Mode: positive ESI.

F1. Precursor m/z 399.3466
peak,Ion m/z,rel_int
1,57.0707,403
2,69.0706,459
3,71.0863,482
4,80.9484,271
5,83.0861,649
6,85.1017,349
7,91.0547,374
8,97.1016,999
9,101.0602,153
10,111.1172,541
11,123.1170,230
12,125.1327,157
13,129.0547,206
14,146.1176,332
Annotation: Ion C24H47O4+, likely [M+H]+ of C24H46O4; structure open. Estimated probability 0.86. RT = 408 s.
Peaks:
- 57.0707: C4H9+
- 69.0706: C5H9+
- 71.0863: C5H11+
- 83.0861: C6H11+
- 85.1017: C6H13+
- 91.0547: C7H7+
- 97.1016: C7H13+
- 101.0602: C5H9O2+
- 111.1172: C8H15+
- 125.1327: C9H17+
- 129.0547: C6H9O3+

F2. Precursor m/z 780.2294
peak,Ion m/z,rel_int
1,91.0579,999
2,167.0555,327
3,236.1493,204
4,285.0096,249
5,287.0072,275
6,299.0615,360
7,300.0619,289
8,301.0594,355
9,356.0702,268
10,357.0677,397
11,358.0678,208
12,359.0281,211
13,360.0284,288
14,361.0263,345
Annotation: No formula scored well. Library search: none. RT = 418 s

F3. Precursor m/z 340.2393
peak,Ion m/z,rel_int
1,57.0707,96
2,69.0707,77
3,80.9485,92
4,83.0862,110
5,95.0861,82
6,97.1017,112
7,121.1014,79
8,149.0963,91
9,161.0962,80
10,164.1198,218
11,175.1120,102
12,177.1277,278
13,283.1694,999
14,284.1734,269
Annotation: By mass alone: 121.1014 C9H13+, 97.1017 C7H13+, 95.0861 C7H11+, 83.0862 C6H11+, 69.0707 C5H9+, 57.0707 C4H9+. Ranked ion formulas (unconfirmed): C21H30N3O+ 0.11. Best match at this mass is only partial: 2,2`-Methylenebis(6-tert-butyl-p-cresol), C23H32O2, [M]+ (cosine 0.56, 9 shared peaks). RT = 255 s

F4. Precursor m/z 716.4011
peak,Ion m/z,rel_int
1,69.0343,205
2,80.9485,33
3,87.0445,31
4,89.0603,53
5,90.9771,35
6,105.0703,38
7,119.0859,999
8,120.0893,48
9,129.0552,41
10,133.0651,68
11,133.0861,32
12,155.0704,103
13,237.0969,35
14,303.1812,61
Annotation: Ranked ion formulas (unconfirmed): C39H58NO11+ 0.53. Assuming C39H58NO11+: fragment formulas: 303.1812 C15H27O6+, 155.0704 C8H11O3+, 133.0651 C9H9O+, 129.0552 C6H9O3+, 119.0859 C9H11+, 69.0343 C4H5O+. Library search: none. RT = 370 s

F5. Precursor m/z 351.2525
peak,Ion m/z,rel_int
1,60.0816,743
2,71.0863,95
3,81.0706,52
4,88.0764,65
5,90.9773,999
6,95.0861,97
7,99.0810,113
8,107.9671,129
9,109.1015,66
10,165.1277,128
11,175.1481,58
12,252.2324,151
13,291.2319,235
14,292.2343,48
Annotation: Ion formula probably C21H35O4+. Some main peaks are unassigned, so the spectrum may be mixed. RT = 272 s

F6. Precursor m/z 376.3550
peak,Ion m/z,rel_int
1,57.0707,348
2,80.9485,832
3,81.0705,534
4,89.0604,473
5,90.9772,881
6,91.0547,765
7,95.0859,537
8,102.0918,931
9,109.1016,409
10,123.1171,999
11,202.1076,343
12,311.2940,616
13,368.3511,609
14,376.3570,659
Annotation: Composition C23H47NNaO+; not identified further. This ion alone may not settle the call. RT = 428 s

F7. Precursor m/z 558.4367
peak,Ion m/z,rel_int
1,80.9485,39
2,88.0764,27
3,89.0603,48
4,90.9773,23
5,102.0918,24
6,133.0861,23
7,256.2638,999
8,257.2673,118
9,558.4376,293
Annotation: Ranked ion formulas (unconfirmed): C31H60NO7+ 0.69. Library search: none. RT = 357 s

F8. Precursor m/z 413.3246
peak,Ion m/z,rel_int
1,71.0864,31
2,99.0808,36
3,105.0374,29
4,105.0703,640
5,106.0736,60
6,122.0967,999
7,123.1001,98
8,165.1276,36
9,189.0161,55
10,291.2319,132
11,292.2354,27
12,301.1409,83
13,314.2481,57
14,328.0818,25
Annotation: Ion formula probably C27H42NO2+. The selected precursor is its M+1 isotope peak. Estimated probability 0.88. RT = 305 s

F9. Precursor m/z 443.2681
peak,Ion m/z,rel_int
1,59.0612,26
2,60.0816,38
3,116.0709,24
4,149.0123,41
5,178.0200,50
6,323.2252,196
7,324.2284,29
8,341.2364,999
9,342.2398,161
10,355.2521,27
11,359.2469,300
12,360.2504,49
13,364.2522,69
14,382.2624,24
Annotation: Ranked ion formulas (unconfirmed): C21H39N4O4S+ 0.16. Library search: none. RT = 383 s

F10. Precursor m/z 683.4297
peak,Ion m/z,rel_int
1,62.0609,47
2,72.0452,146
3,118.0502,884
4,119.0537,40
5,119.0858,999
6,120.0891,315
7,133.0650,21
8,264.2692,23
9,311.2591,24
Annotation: Ion formula probably C39H64KO7+. This ion alone may not settle the call. Some main peaks are unassigned, so the spectrum may be mixed. RT = 454 s

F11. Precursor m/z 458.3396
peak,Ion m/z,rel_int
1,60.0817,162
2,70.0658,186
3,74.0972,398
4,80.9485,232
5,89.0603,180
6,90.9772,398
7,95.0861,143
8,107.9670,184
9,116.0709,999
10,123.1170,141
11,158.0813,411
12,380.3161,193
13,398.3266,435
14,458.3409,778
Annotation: Composition C30H45NNaO+; not identified further. This ion alone may not settle the call. RT = 436 s

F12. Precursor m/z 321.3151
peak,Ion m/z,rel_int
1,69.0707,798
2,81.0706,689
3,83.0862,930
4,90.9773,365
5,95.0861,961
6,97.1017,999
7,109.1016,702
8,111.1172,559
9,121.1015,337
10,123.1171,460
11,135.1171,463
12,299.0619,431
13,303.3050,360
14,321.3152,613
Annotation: Ion C22H41O+, likely [M+H-H2O]+ of C22H42O2; structure open. Class: Fatty Acyls. Estimated probability 0.83. RT = 249 s.
Peaks:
- 69.0707: C5H9+
- 81.0706: C6H9+
- 83.0862: C6H11+
- 95.0861: C7H11+
- 97.1017: C7H13+
- 109.1016: C8H13+
- 111.1172: C8H15+
- 121.1015: C9H13+
- 135.1171: C10H15+
- 303.3050: C22H39+ (loss of H2O)
- 321.3152: precursor

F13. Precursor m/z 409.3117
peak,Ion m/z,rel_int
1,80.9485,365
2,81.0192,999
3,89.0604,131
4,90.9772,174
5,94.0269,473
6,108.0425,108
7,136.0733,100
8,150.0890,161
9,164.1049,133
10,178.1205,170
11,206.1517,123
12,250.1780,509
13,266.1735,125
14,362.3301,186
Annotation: By mass alone: 89.0604 C4H9O2+. No formula scored well. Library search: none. RT = 312 s

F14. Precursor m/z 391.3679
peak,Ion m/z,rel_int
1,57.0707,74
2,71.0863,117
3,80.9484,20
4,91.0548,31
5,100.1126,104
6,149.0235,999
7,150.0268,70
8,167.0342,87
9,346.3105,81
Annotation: By mass alone: 100.1126 C6H14N+, 71.0863 C5H11+, 57.0707 C4H9+. No formula scored well. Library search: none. RT = 362 s

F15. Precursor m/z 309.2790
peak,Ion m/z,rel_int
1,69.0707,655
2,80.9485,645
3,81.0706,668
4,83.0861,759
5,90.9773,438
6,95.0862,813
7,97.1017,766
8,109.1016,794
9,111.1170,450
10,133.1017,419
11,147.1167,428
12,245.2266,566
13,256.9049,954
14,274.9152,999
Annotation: Composition C20H37O2+; not identified further. Estimated probability 1.00. RT = 241 s.
Peaks:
- 69.0707: C5H9+
- 81.0706: C6H9+
- 83.0861: C6H11+
- 95.0862: C7H11+
- 97.1017: C7H13+
- 109.1016: C8H13+
- 111.1170: C8H15+
- 133.1017: C10H13+
- 147.1167: C11H15+
- 245.2266: C18H29+ (loss of C2H8O2)

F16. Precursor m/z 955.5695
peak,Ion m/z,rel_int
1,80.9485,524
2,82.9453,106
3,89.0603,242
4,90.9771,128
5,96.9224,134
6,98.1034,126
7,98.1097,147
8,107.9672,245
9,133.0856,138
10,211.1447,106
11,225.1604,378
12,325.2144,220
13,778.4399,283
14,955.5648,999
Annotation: By mass alone: 89.0603 C4H9O2+. Often a marker: 89.0603 (polyethylene glycol unit); isomers are possible. No formula scored well. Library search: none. RT = 383 s

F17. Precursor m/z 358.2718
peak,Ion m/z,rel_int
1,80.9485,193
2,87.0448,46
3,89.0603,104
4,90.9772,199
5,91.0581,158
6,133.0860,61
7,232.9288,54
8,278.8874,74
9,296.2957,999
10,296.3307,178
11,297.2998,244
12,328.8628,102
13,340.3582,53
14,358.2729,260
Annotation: Ion formula probably C21H37NNaO2+. This ion alone may not settle the call. Some main peaks are unassigned, so the spectrum may be mixed. RT = 278 s

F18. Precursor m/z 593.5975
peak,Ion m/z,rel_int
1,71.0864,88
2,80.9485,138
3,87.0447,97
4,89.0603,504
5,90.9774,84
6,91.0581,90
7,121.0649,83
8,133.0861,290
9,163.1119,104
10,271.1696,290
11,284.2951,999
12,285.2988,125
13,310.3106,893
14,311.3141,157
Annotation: Ion C38H77N2O2+, likely [M+H]+ of C38H76N2O2; structure open. Estimated probability 0.75. RT = 359 s.
Structure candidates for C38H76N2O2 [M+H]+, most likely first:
- N-[1-(octadecanoylamino)ethyl]octadecanamide, CCCCCCCCCCCCCCCCCC(=O)NC(C)NC(=O)CCCCCCCCCCCCCCCCC (0.41)
- CCCCCCCCCCCCCCCCCC(=O)NCCNC(=O)CCCCCCCCCCCCCCCCC (0.09)
- other (0.50)
Peaks:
- 71.0864: C5H11+
- 87.0447: C4H7O2+
- 121.0649: C8H9O+
- 163.1119: C11H15O+
- 284.2951: C18H38NO+
- 310.3106: C20H40NO+

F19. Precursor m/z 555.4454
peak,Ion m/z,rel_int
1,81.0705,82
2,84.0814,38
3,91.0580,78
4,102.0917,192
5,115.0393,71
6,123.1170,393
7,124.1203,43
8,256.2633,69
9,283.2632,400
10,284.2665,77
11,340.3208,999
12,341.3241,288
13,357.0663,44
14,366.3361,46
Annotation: Ion formula probably C32H60NO6+. The selected precursor is its M+1 isotope peak. Estimated probability 0.51. RT = 421 s

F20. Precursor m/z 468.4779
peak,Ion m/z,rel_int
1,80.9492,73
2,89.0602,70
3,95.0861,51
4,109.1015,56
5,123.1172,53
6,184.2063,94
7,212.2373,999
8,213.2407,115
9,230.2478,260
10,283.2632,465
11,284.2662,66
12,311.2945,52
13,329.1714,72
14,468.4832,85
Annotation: Ranked ion formulas (unconfirmed): C30H62NO2+ 0.89. If right, neutral C30H61NO2, [M+H]+. Assuming C30H62NO2+: peaks explained: 311.2945 C20H39O2+, 283.2632 C18H35O2+, 230.2478 C14H32NO+, 212.2373 C14H30N+, 184.2063 C12H26N+, 109.1015 C8H13+, 95.0861 C7H11+. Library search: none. RT = 423 s

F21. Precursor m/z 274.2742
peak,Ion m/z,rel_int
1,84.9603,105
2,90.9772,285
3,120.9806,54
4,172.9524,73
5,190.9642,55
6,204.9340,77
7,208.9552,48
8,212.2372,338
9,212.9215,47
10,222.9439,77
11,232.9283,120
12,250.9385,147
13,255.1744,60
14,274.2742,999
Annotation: Composition C16H36NO2+; not identified further. RT = 214 s

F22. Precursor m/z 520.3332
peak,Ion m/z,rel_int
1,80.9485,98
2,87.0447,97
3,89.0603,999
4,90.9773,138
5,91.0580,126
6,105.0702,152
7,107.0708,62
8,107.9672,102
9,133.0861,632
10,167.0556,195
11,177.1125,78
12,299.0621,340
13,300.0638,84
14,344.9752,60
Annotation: [M+NH4]+ of C22H46O12, probably undecaethylene glycol, OCCOCCOCCOCCOCCOCCOCCOCCOCCOCCOCCO. Class: Organooxygen compounds. This scan alone may not settle the call. Estimated probability 0.76. RT = 294 s.
Structure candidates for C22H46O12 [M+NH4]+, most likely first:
- undecaethylene glycol, OCCOCCOCCOCCOCCOCCOCCOCCOCCOCCOCCO (0.76)
- other (0.24)
Peaks:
- 87.0447: C4H7O2+
- 89.0603: C4H9O2+
- 105.0702: C8H9+
- 107.0708: C4H11O3+
- 133.0861: C6H13O3+
- 167.0556: C5H11O6+
- 177.1125: C8H17O4+

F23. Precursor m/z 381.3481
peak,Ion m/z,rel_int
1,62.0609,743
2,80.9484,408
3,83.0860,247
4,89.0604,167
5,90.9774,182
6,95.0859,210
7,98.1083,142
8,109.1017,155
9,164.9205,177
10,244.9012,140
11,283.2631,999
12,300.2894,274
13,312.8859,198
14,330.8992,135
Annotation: By mass alone: 109.1017 C8H13+, 95.0859 C7H11+, 89.0604 C4H9O2+, 83.0860 C6H11+, 62.0609 C2H8NO+. Often a marker: 89.0604 (polyethylene glycol unit); isomers are possible. No formula scored well. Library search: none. RT = 241 s

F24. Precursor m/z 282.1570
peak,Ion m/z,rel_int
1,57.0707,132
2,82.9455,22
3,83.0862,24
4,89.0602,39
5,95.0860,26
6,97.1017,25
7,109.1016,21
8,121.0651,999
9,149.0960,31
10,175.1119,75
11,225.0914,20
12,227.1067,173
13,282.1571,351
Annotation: By mass alone: 121.0651 C8H9O+, 57.0707 C4H9+. No formula scored well. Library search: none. RT = 316 s

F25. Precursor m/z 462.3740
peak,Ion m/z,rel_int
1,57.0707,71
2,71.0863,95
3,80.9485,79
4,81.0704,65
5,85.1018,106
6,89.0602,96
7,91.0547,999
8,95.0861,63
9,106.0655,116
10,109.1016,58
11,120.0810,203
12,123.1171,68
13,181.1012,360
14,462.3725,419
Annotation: A weak lead: FA 18:1 amide of dibenzylamine, C32H47NO, [M+H]+. Estimated probability 0.63. RT = 437 s.
Peaks:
- 57.0707: C4H9+
- 71.0863: C5H11+
- 81.0704: C6H9+
- 85.1018: C6H13+
- 91.0547: C7H7+
- 95.0861: C7H11+
- 106.0655: C7H8N+
- 109.1016: C8H13+
- 120.0810: C8H10N+
- 181.1012: C14H13+
- 462.3725: precursor

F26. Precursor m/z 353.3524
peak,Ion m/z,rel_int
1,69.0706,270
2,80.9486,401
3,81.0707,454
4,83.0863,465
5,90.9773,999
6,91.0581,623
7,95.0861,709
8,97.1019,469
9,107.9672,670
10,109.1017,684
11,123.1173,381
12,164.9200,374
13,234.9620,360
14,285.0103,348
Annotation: Ion formula probably C22H45N2O+. This ion alone may not settle the call. Estimated probability 0.67. RT = 307 s.
Peaks:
- 69.0706: C5H9+
- 81.0707: C6H9+
- 83.0863: C6H11+
- 95.0861: C7H11+
- 97.1019: C7H13+
- 109.1017: C8H13+

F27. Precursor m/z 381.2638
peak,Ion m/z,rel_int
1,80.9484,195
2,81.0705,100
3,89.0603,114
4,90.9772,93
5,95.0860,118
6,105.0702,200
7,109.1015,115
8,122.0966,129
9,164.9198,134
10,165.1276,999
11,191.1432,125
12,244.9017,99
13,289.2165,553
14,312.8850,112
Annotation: Ion formula probably C22H37O5+. Estimated probability 0.54. RT = 225 s.
Peaks:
- 81.0705: C6H9+
- 95.0860: C7H11+
- 105.0702: C8H9+
- 109.1015: C8H13+
- 165.1276: C11H17O+
- 191.1432: C13H19O+
- 289.2165: C19H29O2+ (loss of C3H8O3)

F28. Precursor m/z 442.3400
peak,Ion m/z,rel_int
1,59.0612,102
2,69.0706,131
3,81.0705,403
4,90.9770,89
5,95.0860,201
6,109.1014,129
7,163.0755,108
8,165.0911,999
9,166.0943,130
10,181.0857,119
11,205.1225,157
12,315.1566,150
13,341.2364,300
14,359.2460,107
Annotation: Ion C29H45O3+, likely [M+H]+ of C29H44O3; structure open. Class: Prenol lipids. The selected precursor is its M+1 isotope peak. Estimated probability 0.74. RT = 390 s

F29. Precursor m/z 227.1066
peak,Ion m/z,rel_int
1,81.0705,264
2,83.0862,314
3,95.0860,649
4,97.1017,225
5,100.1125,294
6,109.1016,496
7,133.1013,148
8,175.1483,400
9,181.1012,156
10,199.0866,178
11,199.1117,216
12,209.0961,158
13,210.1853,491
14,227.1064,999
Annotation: Composition C15H15O2+; not identified further. RT = 316 s

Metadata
Organism: Mus musculus
Mass spectrometer: Q Exactive Plus
Strain: Neuro-2a
Treatment: untreated control
Dose: 0
Material: cells
Study: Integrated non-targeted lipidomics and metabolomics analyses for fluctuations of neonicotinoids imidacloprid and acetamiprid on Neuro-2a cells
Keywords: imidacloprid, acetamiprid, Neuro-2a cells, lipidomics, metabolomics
